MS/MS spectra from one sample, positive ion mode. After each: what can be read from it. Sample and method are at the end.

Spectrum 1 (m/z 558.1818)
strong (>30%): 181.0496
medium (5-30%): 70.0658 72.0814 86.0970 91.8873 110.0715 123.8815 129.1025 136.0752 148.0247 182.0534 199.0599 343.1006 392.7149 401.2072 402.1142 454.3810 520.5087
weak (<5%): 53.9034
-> Ion formula probably C24H32NO14+. This scan alone may not settle the call. tR 2.7 min.
Fragment ions: m/z 181.0496 C9H9O4+; m/z 199.0599 C9H11O5+

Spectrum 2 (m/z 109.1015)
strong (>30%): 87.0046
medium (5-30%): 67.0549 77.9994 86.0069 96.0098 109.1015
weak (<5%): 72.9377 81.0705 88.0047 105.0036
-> The ion is C8H13+. This scan alone may not settle the call. Much of the strong signal is not assigned to this ion. tR 2.7 min.

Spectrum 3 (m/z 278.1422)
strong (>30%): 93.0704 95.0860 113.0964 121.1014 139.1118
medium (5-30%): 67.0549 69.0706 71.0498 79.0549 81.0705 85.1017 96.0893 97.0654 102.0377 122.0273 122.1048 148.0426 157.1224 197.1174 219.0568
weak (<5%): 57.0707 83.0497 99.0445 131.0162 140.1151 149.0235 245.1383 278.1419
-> Ion C12H24NO4S+, likely [M+H]+ of C12H23NO4S; structure open. tR 2.7 min.
Fragment ions: m/z 57.0707 C4H9+; m/z 67.0549 C5H7+; m/z 69.0706 C5H9+; m/z 71.0498 C4H7O+; m/z 79.0549 C6H7+; m/z 81.0705 C6H9+; m/z 83.0497 C5H7O+; m/z 85.1017 C6H13+; m/z 93.0704 C7H9+; m/z 95.0860 C7H11+; m/z 97.0654 C6H9O+; m/z 99.0445 C5H7O2+; m/z 102.0377 C4H8NS+; m/z 113.0964 C7H13O+; m/z 121.1014 C9H13+; m/z 122.0273 C3H8NO2S+; m/z 131.0162 C5H7O2S+; m/z 139.1118 C9H15O+; m/z 148.0426 C5H10NO2S+; m/z 157.1224 C9H17O2+; m/z 197.1174 C11H17O3+; m/z 278.1419 C12H24NO4S+ precursor
Possible structures for C12H23NO4S [M+H]+ (probability): S-(4-hydroxynonanal-3-yl)-cysteine, CCCCCC(O)C(CC=O)SCC(N)C(=O)O: 0.08; CCCCCCC(O)CC(=O)NC(CS)C(=O)O (in silico): 0.03; none of these: 0.89

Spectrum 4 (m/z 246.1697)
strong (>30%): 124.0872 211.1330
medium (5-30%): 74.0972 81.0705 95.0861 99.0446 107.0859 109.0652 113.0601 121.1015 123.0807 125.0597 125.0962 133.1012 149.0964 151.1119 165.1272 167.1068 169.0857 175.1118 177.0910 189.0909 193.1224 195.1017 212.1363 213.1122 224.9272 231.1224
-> Ion C12H24NO4+, likely [M+NH4]+ of C12H20O4; structure open. tR 2.7 min.
Fragment ions: m/z 81.0705 C6H9+; m/z 95.0861 C7H11+; m/z 99.0446 C5H7O2+; m/z 107.0859 C8H11+; m/z 109.0652 C7H9O+; m/z 113.0601 C6H9O2+; m/z 121.1015 C9H13+; m/z 123.0807 C8H11O+; m/z 125.0597 C7H9O2+; m/z 125.0962 C8H13O+; m/z 133.1012 C10H13+; m/z 149.0964 C10H13O+; m/z 151.1119 C10H15O+; m/z 165.1272 C11H17O+; m/z 167.1068 C10H15O2+; m/z 169.0857 C9H13O3+; m/z 175.1118 C12H15O+; m/z 193.1224 C12H17O2+; m/z 211.1330 C12H19O3+

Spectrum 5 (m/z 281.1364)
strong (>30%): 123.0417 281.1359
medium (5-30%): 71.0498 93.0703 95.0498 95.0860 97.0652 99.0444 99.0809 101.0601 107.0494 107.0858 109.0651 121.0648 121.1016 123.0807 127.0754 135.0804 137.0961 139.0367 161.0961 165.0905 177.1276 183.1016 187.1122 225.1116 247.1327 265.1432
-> Ion formula probably C13H22NaO5+. This ion alone may not settle the call. tR 2.7 min.
Fragment ions: m/z 71.0498 C4H7O+; m/z 93.0703 C7H9+; m/z 95.0498 C6H7O+; m/z 95.0860 C7H11+; m/z 97.0652 C6H9O+; m/z 99.0444 C5H7O2+; m/z 99.0809 C6H11O+; m/z 101.0601 C5H9O2+; m/z 107.0494 C7H7O+; m/z 107.0858 C8H11+; m/z 109.0651 C7H9O+; m/z 121.0648 C8H9O+; m/z 121.1016 C9H13+; m/z 123.0417 C5H8NaO2+; m/z 123.0807 C8H11O+; m/z 127.0754 C7H11O2+; m/z 135.0804 C9H11O+; m/z 137.0961 C9H13O+; m/z 139.0367 C5H8NaO3+; m/z 161.0961 C11H13O+; m/z 165.0905 C10H13O2+; m/z 177.1276 C12H17O+; m/z 183.1016 C10H15O3+; m/z 187.1122 C13H15O+; m/z 281.1359 C13H22NaO5+ precursor

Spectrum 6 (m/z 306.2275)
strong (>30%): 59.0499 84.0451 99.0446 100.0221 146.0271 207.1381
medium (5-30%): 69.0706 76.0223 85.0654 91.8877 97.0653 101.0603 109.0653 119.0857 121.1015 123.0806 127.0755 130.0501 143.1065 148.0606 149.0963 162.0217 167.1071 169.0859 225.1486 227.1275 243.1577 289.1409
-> Ion formula probably C15H32NO5+. tR 2.8 min.
Fragment ions: m/z 59.0499 C3H7O+; m/z 69.0706 C5H9+; m/z 85.0654 C5H9O+; m/z 97.0653 C6H9O+; m/z 99.0446 C5H7O2+; m/z 101.0603 C5H9O2+; m/z 109.0653 C7H9O+; m/z 119.0857 C9H11+; m/z 121.1015 C9H13+; m/z 123.0806 C8H11O+; m/z 127.0755 C7H11O2+; m/z 143.1065 C8H15O2+; m/z 149.0963 C10H13O+; m/z 167.1071 C10H15O2+; m/z 207.1381 C13H19O2+; m/z 225.1486 C13H21O3+

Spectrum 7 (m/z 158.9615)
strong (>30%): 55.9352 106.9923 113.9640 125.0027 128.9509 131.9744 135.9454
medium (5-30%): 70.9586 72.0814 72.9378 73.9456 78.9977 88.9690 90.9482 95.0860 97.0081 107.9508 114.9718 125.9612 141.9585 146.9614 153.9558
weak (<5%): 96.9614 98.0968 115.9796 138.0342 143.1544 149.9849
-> Likely inorganic or metal-containing ion. tR 2.8 min.

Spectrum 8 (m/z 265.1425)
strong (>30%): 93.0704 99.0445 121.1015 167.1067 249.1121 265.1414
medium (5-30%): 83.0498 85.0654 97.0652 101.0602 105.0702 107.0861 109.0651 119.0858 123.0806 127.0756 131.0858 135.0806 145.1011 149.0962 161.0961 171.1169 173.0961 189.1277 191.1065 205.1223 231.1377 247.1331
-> Neutral losses: H2O to 247.1331, C2H4O2 to 205.1223, C6H10O4 to 119.0858. By mass alone: 173.0961 C12H13O+, 171.1169 C13H15+, 161.0961 C11H13O+, 149.0962 C10H13O+, 145.1011 C11H13+, 135.0806 C9H11O+, 131.0858 C10H11+, 127.0756 C7H11O2+, 123.0806 C8H11O+, 121.1015 C9H13+, 119.0858 C9H11+, 109.0651 C7H9O+, 107.0861 C8H11+, 105.0702 C8H9+, 101.0602 C5H9O2+, 99.0445 C5H7O2+, 97.0652 C6H9O+, 93.0704 C7H9+, 85.0654 C5H9O+, 83.0498 C5H7O+. Tentative formulas, best first: C10H22ClN4O2+, score 0.16. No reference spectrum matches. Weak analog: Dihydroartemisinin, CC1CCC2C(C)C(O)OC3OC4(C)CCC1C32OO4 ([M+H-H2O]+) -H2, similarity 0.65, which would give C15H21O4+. tR 2.8 min.

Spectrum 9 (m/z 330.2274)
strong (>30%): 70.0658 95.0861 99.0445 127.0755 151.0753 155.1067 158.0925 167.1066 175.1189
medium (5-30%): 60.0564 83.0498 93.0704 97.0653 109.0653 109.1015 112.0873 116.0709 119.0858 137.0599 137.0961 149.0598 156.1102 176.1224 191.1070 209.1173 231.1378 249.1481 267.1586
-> The ion is C17H32NO5+. This scan alone may not settle the call. tR 2.8 min.
Fragment ions: m/z 83.0498 C5H7O+; m/z 93.0704 C7H9+; m/z 95.0861 C7H11+; m/z 97.0653 C6H9O+; m/z 99.0445 C5H7O2+; m/z 109.0653 C7H9O+; m/z 109.1015 C8H13+; m/z 119.0858 C9H11+; m/z 127.0755 C7H11O2+; m/z 137.0599 C8H9O2+; m/z 137.0961 C9H13O+; m/z 149.0598 C9H9O2+; m/z 151.0753 C9H11O2+; m/z 155.1067 C9H15O2+; m/z 167.1066 C10H15O2+; m/z 231.1378 C15H19O2+

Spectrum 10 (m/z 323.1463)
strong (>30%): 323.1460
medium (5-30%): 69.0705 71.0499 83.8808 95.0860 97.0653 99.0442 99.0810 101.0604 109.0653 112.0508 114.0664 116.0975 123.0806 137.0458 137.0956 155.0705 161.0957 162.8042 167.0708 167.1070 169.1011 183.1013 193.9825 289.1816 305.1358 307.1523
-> Ion formula probably C15H24NaO6+. This scan alone may not settle the call. tR 2.8 min.
Fragment ions: m/z 69.0705 C5H9+; m/z 71.0499 C4H7O+; m/z 95.0860 C7H11+; m/z 97.0653 C6H9O+; m/z 99.0442 C5H7O2+; m/z 99.0810 C6H11O+; m/z 101.0604 C5H9O2+; m/z 109.0653 C7H9O+; m/z 123.0806 C8H11O+; m/z 137.0458 C4H9O5+; m/z 137.0956 C9H13O+; m/z 155.0705 C8H11O3+; m/z 161.0957 C11H13O+; m/z 167.0708 C9H11O3+; m/z 167.1070 C10H15O2+; m/z 169.1011 C13H13+; m/z 183.1013 C10H15O3+; m/z 305.1358 C15H22NaO5+; m/z 323.1460 C15H24NaO6+ precursor

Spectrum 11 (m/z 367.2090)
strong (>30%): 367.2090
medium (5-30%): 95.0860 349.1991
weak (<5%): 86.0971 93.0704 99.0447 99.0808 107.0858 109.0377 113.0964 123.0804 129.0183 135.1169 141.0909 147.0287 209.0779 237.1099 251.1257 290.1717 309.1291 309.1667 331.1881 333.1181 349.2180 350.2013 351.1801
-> Neutral losses: H2O to 349.1991, 2 H2O to 331.1881. By mass alone: 141.0909 C8H13O2+, 135.1169 C10H15+, 129.0183 C5H5O4+, 123.0804 C8H11O+, 113.0964 C7H13O+, 107.0858 C8H11+, 99.0808 C6H11O+, 99.0447 C5H7O2+, 95.0860 C7H11+, 93.0704 C7H9+, 86.0971 C5H12N+. No confident formula. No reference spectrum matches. tR 2.8 min.

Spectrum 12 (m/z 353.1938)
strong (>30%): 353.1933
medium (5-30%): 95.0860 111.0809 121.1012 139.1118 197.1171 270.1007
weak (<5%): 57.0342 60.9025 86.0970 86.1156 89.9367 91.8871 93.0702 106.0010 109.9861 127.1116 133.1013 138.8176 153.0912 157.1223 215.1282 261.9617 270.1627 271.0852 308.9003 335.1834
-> Neutral losses: H2O to 335.1834. By mass alone: 157.1223 C9H17O2+, 139.1118 C9H15O+, 133.1013 C10H13+, 127.1116 C8H15O+, 121.1012 C9H13+, 111.0809 C7H11O+, 95.0860 C7H11+, 93.0702 C7H9+, 86.0970 C5H12N+. No confident formula. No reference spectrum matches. tR 2.8 min.

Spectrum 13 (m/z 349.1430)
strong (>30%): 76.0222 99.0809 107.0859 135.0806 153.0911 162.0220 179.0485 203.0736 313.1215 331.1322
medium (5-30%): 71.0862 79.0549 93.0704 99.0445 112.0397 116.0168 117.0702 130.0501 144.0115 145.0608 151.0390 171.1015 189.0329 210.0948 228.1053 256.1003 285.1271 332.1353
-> Ion C14H25N2O6S+, likely [M+H]+ of C14H24N2O6S; structure open. tR 2.8 min.
Fragment ions: m/z 71.0862 C5H11+; m/z 76.0222 C2H6NS+; m/z 79.0549 C6H7+; m/z 93.0704 C7H9+; m/z 99.0445 C5H7O2+; m/z 99.0809 C6H11O+; m/z 107.0859 C8H11+; m/z 112.0397 C5H6NO2+; m/z 116.0168 C4H6NOS+; m/z 117.0702 C9H9+; m/z 130.0501 C5H8NO3+; m/z 135.0806 C9H11O+; m/z 144.0115 C5H6NO2S+; m/z 145.0608 C5H9N2O3+; m/z 151.0390 C8H7O3+; m/z 153.0911 C9H13O2+; m/z 162.0220 C5H8NO3S+; m/z 171.1015 C9H15O3+; m/z 179.0485 C5H11N2O3S+; m/z 189.0329 C6H9N2O3S+; m/z 203.0736 C9H15O3S+; m/z 210.0948 C11H16NOS+; m/z 228.1053 C11H18NO2S+; m/z 256.1003 C12H18NO3S+; m/z 285.1271 C13H21N2O3S+; m/z 331.1322 C14H23N2O5S+
Possible structures for C14H24N2O6S [M+H]+ (probability): CCCCCC(=O)C(CC(=O)O)SCC(N)C(=O)NCC(=O)O (in silico): 0.10; none of these: 0.90

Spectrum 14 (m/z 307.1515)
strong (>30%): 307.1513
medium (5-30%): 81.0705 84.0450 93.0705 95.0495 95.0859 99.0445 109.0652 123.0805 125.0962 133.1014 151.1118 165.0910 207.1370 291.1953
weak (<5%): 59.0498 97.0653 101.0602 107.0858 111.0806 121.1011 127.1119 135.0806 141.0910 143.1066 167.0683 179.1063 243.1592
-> Ion formula probably C15H24NaO5+. tR 2.8 min.
Fragment ions: m/z 59.0498 C3H7O+; m/z 81.0705 C6H9+; m/z 93.0705 C7H9+; m/z 95.0495 C6H7O+; m/z 95.0859 C7H11+; m/z 97.0653 C6H9O+; m/z 99.0445 C5H7O2+; m/z 101.0602 C5H9O2+; m/z 107.0858 C8H11+; m/z 109.0652 C7H9O+; m/z 111.0806 C7H11O+; m/z 121.1011 C9H13+; m/z 123.0805 C8H11O+; m/z 125.0962 C8H13O+; m/z 127.1119 C8H15O+; m/z 133.1014 C10H13+; m/z 135.0806 C9H11O+; m/z 141.0910 C8H13O2+; m/z 143.1066 C8H15O2+; m/z 151.1118 C10H15O+; m/z 165.0910 C10H13O2+; m/z 167.0683 C7H12NaO3+; m/z 179.1063 C11H15O2+; m/z 207.1370 C11H20NaO2+; m/z 243.1592 C13H23O4+; m/z 307.1513 C15H24NaO5+ precursor

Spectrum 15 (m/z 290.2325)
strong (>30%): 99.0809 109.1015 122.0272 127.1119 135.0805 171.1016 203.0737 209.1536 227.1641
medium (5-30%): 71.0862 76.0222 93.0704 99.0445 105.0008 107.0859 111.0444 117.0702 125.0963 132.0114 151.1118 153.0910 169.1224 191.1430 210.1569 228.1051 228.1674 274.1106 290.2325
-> Ion C15H32NO4+, likely [M+NH4]+ of C15H28O4; structure open. tR 2.8 min.
Fragment ions: m/z 71.0862 C5H11+; m/z 93.0704 C7H9+; m/z 99.0445 C5H7O2+; m/z 99.0809 C6H11O+; m/z 107.0859 C8H11+; m/z 109.1015 C8H13+; m/z 111.0444 C6H7O2+; m/z 117.0702 C9H9+; m/z 125.0963 C8H13O+; m/z 127.1119 C8H15O+; m/z 135.0805 C9H11O+; m/z 151.1118 C10H15O+; m/z 153.0910 C9H13O2+; m/z 191.1430 C13H19O+; m/z 209.1536 C13H21O2+; m/z 227.1641 C13H23O3+; m/z 290.2325 C15H32NO4+ precursor

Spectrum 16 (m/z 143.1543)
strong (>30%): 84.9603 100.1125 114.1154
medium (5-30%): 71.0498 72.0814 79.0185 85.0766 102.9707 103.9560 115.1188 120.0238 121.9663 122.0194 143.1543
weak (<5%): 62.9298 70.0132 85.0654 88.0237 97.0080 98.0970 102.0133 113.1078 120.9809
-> Ion C8H19N2+, likely [M+H]+ of C8H18N2; structure open. tR 2.8 min.
Fragment ions: m/z 72.0814 C4H10N+; m/z 85.0766 C4H9N2+; m/z 100.1125 C6H14N+; m/z 143.1543 C8H19N2+ precursor

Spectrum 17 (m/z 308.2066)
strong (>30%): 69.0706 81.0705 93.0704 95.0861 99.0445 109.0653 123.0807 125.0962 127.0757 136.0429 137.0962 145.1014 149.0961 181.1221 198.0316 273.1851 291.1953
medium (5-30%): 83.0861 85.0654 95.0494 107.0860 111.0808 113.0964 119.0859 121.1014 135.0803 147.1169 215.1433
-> Ion C14H30NO6+, likely [M+NH4]+ of C14H26O6; structure open. This scan alone may not settle the call. tR 2.9 min.
Fragment ions: m/z 69.0706 C5H9+; m/z 81.0705 C6H9+; m/z 83.0861 C6H11+; m/z 85.0654 C5H9O+; m/z 93.0704 C7H9+; m/z 95.0494 C6H7O+; m/z 95.0861 C7H11+; m/z 99.0445 C5H7O2+; m/z 107.0860 C8H11+; m/z 109.0653 C7H9O+; m/z 111.0808 C7H11O+; m/z 113.0964 C7H13O+; m/z 119.0859 C9H11+; m/z 121.1014 C9H13+; m/z 123.0807 C8H11O+; m/z 125.0962 C8H13O+; m/z 127.0757 C7H11O2+; m/z 135.0803 C9H11O+; m/z 137.0962 C9H13O+; m/z 145.1014 C11H13+; m/z 147.1169 C11H15+; m/z 149.0961 C10H13O+; m/z 181.1221 C11H17O2+

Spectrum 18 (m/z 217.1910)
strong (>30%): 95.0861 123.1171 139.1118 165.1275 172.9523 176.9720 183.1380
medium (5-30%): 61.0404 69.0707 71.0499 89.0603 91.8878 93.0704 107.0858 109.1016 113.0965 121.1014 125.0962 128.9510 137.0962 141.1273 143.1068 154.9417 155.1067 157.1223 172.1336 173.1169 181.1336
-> Ion formula probably C11H25N2O2+. This ion alone may not settle the call. tR 2.9 min.
Fragment ions: m/z 69.0707 C5H9+; m/z 71.0499 C4H7O+; m/z 93.0704 C7H9+; m/z 95.0861 C7H11+; m/z 107.0858 C8H11+; m/z 109.1016 C8H13+; m/z 113.0965 C7H13O+; m/z 121.1014 C9H13+; m/z 123.1171 C9H15+; m/z 125.0962 C8H13O+; m/z 139.1118 C9H15O+; m/z 141.1273 C9H17O+; m/z 143.1068 C8H15O2+; m/z 157.1223 C9H17O2+; m/z 172.1336 C9H18NO2+

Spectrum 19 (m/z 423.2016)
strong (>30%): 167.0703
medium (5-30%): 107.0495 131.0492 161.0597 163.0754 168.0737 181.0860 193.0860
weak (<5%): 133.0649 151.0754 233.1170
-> Tentatively 5,5'-Dimethoxysecoisolariciresinol, COc1cc(CC(CO)C(CO)Cc2cc(OC)c(O)c(OC)c2)cc(OC)c1O (C22H30O8, [M+H]+). tR 2.9 min.
Fragment ions: m/z 107.0495 C7H7O+; m/z 131.0492 C9H7O+; m/z 133.0649 C9H9O+; m/z 161.0597 C10H9O2+; m/z 163.0754 C10H11O2+; m/z 167.0703 C9H11O3+; m/z 181.0860 C10H13O3+; m/z 193.0860 C11H13O3+
Possible structures for C22H30O8 [M+H]+ (probability): 5,5'-Dimethoxysecoisolariciresinol, COc1cc(CC(CO)C(CO)Cc2cc(OC)c(O)c(OC)c2)cc(OC)c1O: 0.56; COc1cc(CC(O)C(O)CC(O)CCc2cc(OC)c(O)c(OC)c2)ccc1O: 0.04; none of these: 0.40

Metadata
Organism: Homo sapiens
MS platform: Q Exactive
Study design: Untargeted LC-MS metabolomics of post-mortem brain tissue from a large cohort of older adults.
Material: brain tissue
Project: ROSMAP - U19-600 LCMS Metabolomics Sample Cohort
Tags: brain
